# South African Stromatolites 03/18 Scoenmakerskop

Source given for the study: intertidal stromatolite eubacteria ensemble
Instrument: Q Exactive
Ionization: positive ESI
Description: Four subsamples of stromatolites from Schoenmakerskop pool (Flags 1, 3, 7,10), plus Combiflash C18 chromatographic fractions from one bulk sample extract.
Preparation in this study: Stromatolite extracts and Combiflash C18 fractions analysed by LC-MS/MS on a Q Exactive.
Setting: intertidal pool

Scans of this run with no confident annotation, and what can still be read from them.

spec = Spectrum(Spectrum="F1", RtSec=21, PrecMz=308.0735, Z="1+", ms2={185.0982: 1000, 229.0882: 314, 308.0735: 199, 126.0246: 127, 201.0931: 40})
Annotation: Tentative formulas, best first: C10H18N3O4S2+, score 0.43.

spec = Spectrum(Spectrum="F2", RtSec=60, PrecMz=588.2151, Z="1+", ms2={238.0937: (1000, "C9H12N5O3+"), 220.0833: (379, "C9H10N5O2+"), 111.0442: (117, "C6H7O2+"), 178.0728: (47, "C7H8N5O+")})
Annotation: Tentative composition C23H34N5O13+. Estimated probability 0.78.

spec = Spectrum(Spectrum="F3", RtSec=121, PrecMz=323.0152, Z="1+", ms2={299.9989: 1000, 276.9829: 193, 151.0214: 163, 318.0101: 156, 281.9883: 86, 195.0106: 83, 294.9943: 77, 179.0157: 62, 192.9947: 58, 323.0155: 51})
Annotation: Likely iron adduct ion: FeC12H15N2O3S+. Estimated probability 0.56.

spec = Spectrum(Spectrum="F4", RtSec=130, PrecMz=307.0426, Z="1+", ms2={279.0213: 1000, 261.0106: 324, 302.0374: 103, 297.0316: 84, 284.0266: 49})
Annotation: Likely metal adduct ion. Estimated probability 0.52.

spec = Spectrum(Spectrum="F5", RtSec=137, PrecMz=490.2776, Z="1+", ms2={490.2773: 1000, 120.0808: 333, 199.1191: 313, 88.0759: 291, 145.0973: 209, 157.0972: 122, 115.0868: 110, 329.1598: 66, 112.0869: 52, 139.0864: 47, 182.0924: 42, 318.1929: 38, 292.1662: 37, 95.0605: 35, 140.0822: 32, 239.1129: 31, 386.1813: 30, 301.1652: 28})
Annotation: Small ions: 157.0972 C7H13N2O2+, 145.0973 C6H13N2O2+, 140.0822 C6H10N3O+, 120.0808 C8H10N+, 115.0868 C5H11N2O+, 112.0869 C5H10N3+, 95.0605 C5H7N2+, 88.0759 C4H10NO+.

spec = Spectrum(Spectrum="F6", RtSec=145, PrecMz=460.3122, Z="1+", ms2={89.0599: (1000, "C4H9O2+"), 133.0860: (929, "C6H13O3+"), 415.2547: (468, "C18H39O10+ loss of C2H7N"), 177.1125: (401, "C8H17O4+"), 460.3132: (199, "C20H46NO10+ (precursor)"), 87.0445: (66, "C4H7O2+"), 332.2851: 63, 195.8513: 57, 167.1806: (55, "C12H23+"), 389.7684: 48, 267.3113: 47, 87.9908: 46})
Annotation: Tentatively PEG-10EO, CCOCCOCCOCCOCCOCCOCCOCCOCCOCCO (C20H42O10, [M+NH4]+). Class: Organooxygen compounds. Estimated probability 0.53.
Chance of each structure for C20H42O10 [M+NH4]+: PEG-10EO, CCOCCOCCOCCOCCOCCOCCOCCOCCOCCO: 53%; other: 47%

spec = Spectrum(Spectrum="F7", RtSec=150, PrecMz=504.3383, Z="1+", ms2={89.0598: (1000, "C4H9O2+"), 133.0860: (814, "C6H13O3+"), 459.2780: 294, 177.1122: (262, "C8H17O4+"), 504.3375: (176, "C22H50NO11+ (precursor)"), 87.0440: (74, "C4H7O2+"), 221.1384: (69, "C10H21O5+"), 283.1757: (55, "C12H27O7+"), 250.9924: 53, 117.9789: 45, 492.1698: 45, 103.1174: 37})
Annotation: Tentatively CCOCCOCCOCCOCCOCCOCCOCCOCCOCCOCCO (C22H46O11, [M+NH4]+). Class: Organooxygen compounds. Estimated probability 0.64.
Chance of each structure for C22H46O11 [M+NH4]+: CCOCCOCCOCCOCCOCCOCCOCCOCCOCCOCCO: 64%; OCCOCCOCCOCCOCCCCOCCOCCOCCOCCOCCO: 3%; other: 33%

spec = Spectrum(Spectrum="F8", RtSec=150, PrecMz=459.2795, Z="1+", ms2={89.0598: (1000, "C4H9O2+"), 133.0861: (582, "C6H13O3+"), 132.1020: 204, 177.1127: (119, "C8H17O4+"), 414.0065: 107, 87.0441: (61, "C4H7O2+"), 459.2788: (34, "C20H43O11+ (precursor)"), 131.0710: 31})
Annotation: Tentatively decaethylene glycol, OCCOCCOCCOCCOCCOCCOCCOCCOCCOCCO (C20H42O11, [M+H]+). Estimated probability 0.60.
Chance of each structure for C20H42O11 [M+H]+: decaethylene glycol, OCCOCCOCCOCCOCCOCCOCCOCCOCCOCCO: 60%; other: 40%

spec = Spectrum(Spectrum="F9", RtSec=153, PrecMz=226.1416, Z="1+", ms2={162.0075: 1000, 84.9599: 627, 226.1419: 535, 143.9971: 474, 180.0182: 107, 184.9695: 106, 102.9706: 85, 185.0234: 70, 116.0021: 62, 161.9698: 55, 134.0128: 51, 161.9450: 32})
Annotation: Tentative composition C10H21NNaO3+. This ion alone may not settle the call. Much of the strong signal is not assigned to this ion.

spec = Spectrum(Spectrum="F10", RtSec=158, PrecMz=547.3327, Z="1+", ms2={89.0599: (1000, "C4H9O2+ (piece *CCOCCO)"), 133.0861: (549, "C6H13O3+ (piece *CCOCCOCCO)"), 177.1122: (146, "C8H17O4+ (piece *CCOCCOCCOCCO)"), 87.0442: (61, "C4H7O2+"), 107.0709: (46, "C4H11O3+ (piece *OCCOCCO)"), 336.3061: 45, 357.4173: 43, 292.8705: 39, 80.9623: 39, 77.9480: 31})
Annotation: Likely dodecaethylene glycol, OCCOCCOCCOCCOCCOCCOCCOCCOCCOCCOCCOCCO (C24H50O13, [M+H]+). Class: Organooxygen compounds. Estimated probability 0.83.
Chance of each structure for C24H50O13 [M+H]+: dodecaethylene glycol, OCCOCCOCCOCCOCCOCCOCCOCCOCCOCCOCCOCCO: 83%; other: 17%

spec = Spectrum(Spectrum="F11", RtSec=161, PrecMz=490.3231, Z="1+", ms2={89.0599: (1000, "C4H9O2+"), 103.0755: (924, "C5H11O2+ (piece *CCOCCOC)"), 133.0862: (627, "C6H13O3+"), 147.1017: (452, "C7H15O3+ (piece *CCOCCOCCOC)"), 473.2982: (197, "C21H45O11+ loss of NH3"), 177.1124: (162, "C8H17O4+"), 91.9045: 53, 87.0443: (51, "C4H7O2+"), 274.9123: 48, 278.1547: 43, 212.7802: 41, 189.1685: 38})
Annotation: Likely COCCOCCOCCOCCOCCOCCOCCOCCOCCOCCO (C21H44O11, [M+NH4]+). Class: Organooxygen compounds. Estimated probability 0.75.
Chance of each structure for C21H44O11 [M+NH4]+: COCCOCCOCCOCCOCCOCCOCCOCCOCCOCCO: 75%; other: 25%

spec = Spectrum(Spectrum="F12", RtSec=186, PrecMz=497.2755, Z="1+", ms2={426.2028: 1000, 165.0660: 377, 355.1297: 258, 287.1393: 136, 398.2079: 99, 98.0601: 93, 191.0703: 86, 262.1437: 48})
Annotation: Small ions: 98.0601 C5H8NO+. Tentative formulas, best first: C27H37N4O5+, score 0.10.

spec = Spectrum(Spectrum="F13", RtSec=200, PrecMz=232.1912, Z="1+", ms2={106.0864: (1000, "C4H12NO2+ (piece *N(CCO)CCO)"), 88.0759: (520, "C4H10NO+"), 171.1381: (286, "C10H19O2+ loss of C2H7NO"), 232.1909: (151, "C12H26NO3+ (precursor)"), 214.1804: (53, "C12H24NO2+ loss of H2O")})
Annotation: Likely N,N-bis(2-hydroxyethyl)octanamide, CCCCCCCC(=O)N(CCO)CCO (C12H25NO3, [M+H]+). Class: Fatty Acyls. Estimated probability 0.78.
Chance of each structure for C12H25NO3 [M+H]+: N,N-bis(2-hydroxyethyl)octanamide, CCCCCCCC(=O)N(CCO)CCO: 78%; other: 22%

spec = Spectrum(Spectrum="F14", RtSec=217, PrecMz=590.4109, Z="1+", ms2={89.0599: (1000, "C4H9O2+"), 133.0862: (563, "C6H13O3+"), 177.1128: (197, "C8H17O4+"), 159.1385: (155, "C9H19O2+"), 117.0910: (98, "C6H13O2+"), 87.0441: (90, "C4H7O2+"), 203.1647: (84, "C11H23O3+"), 115.1118: (83, "C7H15O+"), 573.3880: 47, 334.1028: 39, 93.9322: 38, 529.8367: 37, 274.9493: 35, 244.0436: 34})
Annotation: Likely formula C27H56O12 ([M+NH4]+, ion C27H60NO12+). Class: Organooxygen compounds. Estimated probability 0.75.
Chance of each structure for C27H56O12 [M+NH4]+: CC(CO)OCC(C)OCC(C)OCC(C)OCC(C)OCCOCCOCCOCCOCCOCCO (in silico): 13%; CCC(C)COCCOCCOCCOCCOCCOCCOCCOCCOCCOCCOCCO: 7%; CCCCCOCCOCCOCCOCCOCCOCCOCCOCCOCCOCCOCCO: 3%; other: 77%

spec = Spectrum(Spectrum="F15", RtSec=217, PrecMz=362.1998, Z="1+", ms2={298.2018: (1000, "C16H28NO4+ loss of CH4OS"), 166.0535: (821, "C5H12NO3S+"), 280.1912: (355, "C16H26NO3+ loss of CH6O2S"), 95.0856: (282, "C7H11+"), 252.1963: (255, "C15H26NO2+"), 81.0702: (212, "C6H9+"), 362.1988: (179, "C17H32NO5S+ (precursor)"), 144.0657: (156, "C6H10NO3+"), 75.0266: (141, "C3H7S+"), 149.0269: (139, "C5H9O3S+"), 344.1906: (137, "C17H30NO4S+ loss of H2O"), 137.1324: (130, "C10H17+"), 155.1436: (121, "C10H19O+"), 102.0551: (99, "C4H8NO2+"), 98.0604: (76, "C5H8NO+"), 131.0163: (43, "C5H7O2S+"), 89.0599: 41, 148.0429: 33})
Annotation: Tentative composition C17H32NO5S+. Estimated probability 0.61.

spec = Spectrum(Spectrum="F16", RtSec=226, PrecMz=647.3586, Z="1+", ms2={177.0886: (1000, "C7H9N6+"), 207.0992: (851, "C8H11N6O+"), 163.0731: (710, "C6H7N6+"), 283.1519: (519, "C11H19N6O3+"), 239.1254: (452, "C9H15N6O2+"), 301.1625: 161, 195.0987: 135, 209.1154: (114, "C8H13N6O+"), 253.1411: (99, "C10H17N6O2+"), 315.1787: 96, 225.1109: 84, 237.1098: (72, "C9H13N6O2+"), 377.2138: 71, 553.2969: (61, "C21H37N12O6+ loss of C3H10O3"), 402.3939: 56, 269.1352: 47, 75.9927: 46})
Annotation: Tentative composition C24H47N12O9+. Estimated probability 0.54.
Chance of each structure for C24H46N12O9 [M+H]+: COCN(COC)c1nc(NCOCNc2nc(N(COC)COC)nc(N(COC)COC)n2)nc(N(COC)COC)n1: 33%; other: 67%

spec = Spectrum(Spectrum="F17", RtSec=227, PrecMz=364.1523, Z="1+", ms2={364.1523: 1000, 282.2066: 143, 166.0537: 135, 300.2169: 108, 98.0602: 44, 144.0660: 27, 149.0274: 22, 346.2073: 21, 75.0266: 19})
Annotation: Small ions: 144.0660 C6H10NO3+, 98.0602 C5H8NO+.

spec = Spectrum(Spectrum="F18", RtSec=231, PrecMz=472.3484, Z="1+", ms2={89.0599: (1000, "C4H9O2+"), 133.0859: (491, "C6H13O3+"), 85.1013: (264, "C6H13+"), 177.1117: (221, "C8H17O4+"), 173.1535: (89, "C10H21O2+"), 455.3231: (55, "C22H47O9+ loss of NH3"), 83.0859: (53, "C6H11+"), 87.0442: (46, "C4H7O2+"), 217.1813: 41, 108.9387: 39, 220.1596: 39, 188.2366: 38, 178.1884: 34})
Annotation: Tentatively CCCCCCOCCOCCOCCOCCOCCOCCOCCOCCO (C22H46O9, [M+NH4]+). Class: Organooxygen compounds. Estimated probability 0.58.
Chance of each structure for C22H46O9 [M+NH4]+: CCCCCCOCCOCCOCCOCCOCCOCCOCCOCCO: 58%; CCC(C)CCOCCOCCOCCOCCOCCOCCOCCOCCO: 8%; other: 34%

spec = Spectrum(Spectrum="F19", RtSec=232, PrecMz=560.4005, Z="1+", ms2={89.0599: (1000, "C4H9O2+"), 133.0860: (448, "C6H13O3+"), 85.1014: (281, "C6H13+"), 177.1124: (176, "C8H17O4+"), 173.1540: (104, "C10H21O2+"), 117.0910: (65, "C6H13O2+"), 129.1273: (59, "C8H17O+"), 87.0442: (59, "C4H7O2+"), 543.3723: (52, "C26H55O11+ loss of NH3"), 217.1795: (42, "C12H25O3+"), 161.1176: 30})
Annotation: Tentatively CCCCCCOCCOCCOCCOCCOCCOCCOCCOCCOCCOCCO (C26H54O11, [M+NH4]+). Class: Organooxygen compounds. Estimated probability 0.52.
Chance of each structure for C26H54O11 [M+NH4]+: CCCCCCOCCOCCOCCOCCOCCOCCOCCOCCOCCOCCO: 52%; CCC(C)CCOCCOCCOCCOCCOCCOCCOCCOCCOCCOCCO (in silico): 3%; other: 45%

spec = Spectrum(Spectrum="F20", RtSec=233, PrecMz=260.2223, Z="1+", ms2={106.0863: (1000, "C4H12NO2+ (piece *N(CCO)CCO)"), 88.0758: (536, "C4H10NO+"), 199.1693: (280, "C12H23O2+ loss of C2H7NO"), 260.2223: (169, "C14H30NO3+ (precursor)"), 242.2117: (46, "C14H28NO2+ loss of H2O")})
Annotation: Likely N,N-bis(2-hydroxyethyl)decanamide, CCCCCCCCCC(=O)N(CCO)CCO (C14H29NO3, [M+H]+). Class: Fatty Acyls. Estimated probability 0.77.
Chance of each structure for C14H29NO3 [M+H]+: N,N-bis(2-hydroxyethyl)decanamide, CCCCCCCCCC(=O)N(CCO)CCO: 77%; other: 23%

spec = Spectrum(Spectrum="F21", RtSec=234, PrecMz=736.5060, Z="1+", ms2={89.0598: (1000, "C4H9O2+"), 133.0859: (462, "C6H13O3+"), 85.1014: (392, "C6H13+"), 177.1124: (126, "C8H17O4+"), 87.0441: (114, "C4H7O2+"), 173.1537: (97, "C10H21O2+"), 117.0908: (85, "C6H13O2+"), 129.1275: (68, "C8H17O+"), 217.1801: (47, "C12H25O3+"), 131.0705: (42, "C6H11O3+"), 529.9901: 39, 326.8664: 36, 203.0382: 34})
Annotation: Likely formula C34H70O15 ([M+NH4]+, ion C34H74NO15+). Class: Organooxygen compounds. Estimated probability 0.86.
Chance of each structure for C34H70O15 [M+NH4]+: CCCCCCOCCOCCOCCOCCOCCOCCOCCOCCOCCOCCOCCOCCOCCOCCO (in silico): 16%; other: 84%

spec = Spectrum(Spectrum="F22", RtSec=234, PrecMz=648.4526, Z="1+", ms2={89.0599: (1000, "C4H9O2+"), 133.0859: (391, "C6H13O3+"), 85.1012: (373, "C6H13+"), 177.1127: (138, "C8H17O4+"), 87.0441: (115, "C4H7O2+"), 117.0909: (83, "C6H13O2+"), 173.1535: (73, "C10H21O2+"), 129.1277: (68, "C8H17O+"), 631.4320: 63, 595.0624: 58, 609.8130: 54, 361.1192: 52, 119.9233: 45})
Annotation: Tentatively CCCCCCOCCOCCOCCOCCOCCOCCOCCOCCOCCOCCOCCOCCO (C30H62O13, [M+NH4]+). Class: Organooxygen compounds. Estimated probability 0.52.
Chance of each structure for C30H62O13 [M+NH4]+: CCCCCCOCCOCCOCCOCCOCCOCCOCCOCCOCCOCCOCCOCCO: 52%; CCC(C)CCOCCOCCOCCOCCOCCOCCOCCOCCOCCOCCOCCOCCO (in silico): 3%; other: 45%

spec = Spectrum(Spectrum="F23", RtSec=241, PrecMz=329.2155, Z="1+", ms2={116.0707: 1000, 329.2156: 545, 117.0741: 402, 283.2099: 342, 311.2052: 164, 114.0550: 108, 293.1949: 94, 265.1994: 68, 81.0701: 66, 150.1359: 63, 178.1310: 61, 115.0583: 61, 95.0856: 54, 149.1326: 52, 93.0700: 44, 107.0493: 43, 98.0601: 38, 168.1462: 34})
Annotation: Tentative composition C17H30NO5+. What was isolated is the M+1 isotope of that ion. Estimated probability 0.73.

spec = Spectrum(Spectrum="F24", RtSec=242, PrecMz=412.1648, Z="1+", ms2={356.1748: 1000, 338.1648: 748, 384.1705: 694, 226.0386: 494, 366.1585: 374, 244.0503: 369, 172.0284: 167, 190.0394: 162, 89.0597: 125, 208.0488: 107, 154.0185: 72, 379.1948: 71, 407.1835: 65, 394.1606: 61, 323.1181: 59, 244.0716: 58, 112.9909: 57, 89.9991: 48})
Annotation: Losses from the precursor: CO to 384.1705, CH2O2 to 366.1585, C2H2O3 to 338.1648. Small ions: 89.0597 C4H9O2+.

spec = Spectrum(Spectrum="F25", RtSec=244, PrecMz=706.4952, Z="1+", ms2={89.0599: (1000, "C4H9O2+"), 133.0861: (731, "C6H13O3+"), 177.1122: (187, "C8H17O4+"), 591.3631: 92, 87.0442: (90, "C4H7O2+"), 91.9055: 71, 275.8921: 68, 503.1760: 65, 456.4008: 51, 131.0700: (48, "C6H11O3+"), 302.9595: 46, 104.9932: 44})
Annotation: Likely formula C33H68O14 ([M+NH4]+, ion C33H72NO14+). Estimated probability 0.75.
Chance of each structure for C33H68O14 [M+NH4]+: CCCCCCCOCCOCCOCCOCCOCCOCCOCCOCCOCCOCCOCCOCCOCCO (in silico): 20%; other: 80%
